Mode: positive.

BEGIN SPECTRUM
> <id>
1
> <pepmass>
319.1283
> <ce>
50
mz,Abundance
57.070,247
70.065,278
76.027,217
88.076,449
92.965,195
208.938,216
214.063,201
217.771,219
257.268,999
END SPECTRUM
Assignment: Tentative composition C16H19N2O5+. This ion alone may not settle the call. The spectrum may be mixed. Elutes at 1.0 min.

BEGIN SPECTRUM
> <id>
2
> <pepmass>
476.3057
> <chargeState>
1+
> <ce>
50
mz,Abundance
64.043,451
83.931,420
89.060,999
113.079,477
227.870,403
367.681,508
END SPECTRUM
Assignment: Tentatively decaethylene glycol, OCCOCCOCCOCCOCCOCCOCCOCCOCCOCCO (C20H42O11, [M+NH4]+). Some main peaks are unassigned, so the spectrum may be mixed. Elutes at 1.0 min.

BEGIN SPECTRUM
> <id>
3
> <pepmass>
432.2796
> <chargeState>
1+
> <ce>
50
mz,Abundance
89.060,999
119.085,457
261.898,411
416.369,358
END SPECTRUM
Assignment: Ion formula C18H42NO10+; adduct and structure open. This scan alone may not settle the call. Elutes at 1.0 min.
Fragment ions: 119.085 = C9H11+; 89.060 = C4H9O2+

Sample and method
Species: Homo sapiens (uninfected)
Acquired on: Thermo Orbitrap Exploris 240
Sample metadata: material: red blood cells; health: uninfected; dose: 41 µM; time: 12 h; chromatography: HILIC; Atlantis Premier BEH Z-HILIC (100 x 2.1mm, 1.7um)
Project: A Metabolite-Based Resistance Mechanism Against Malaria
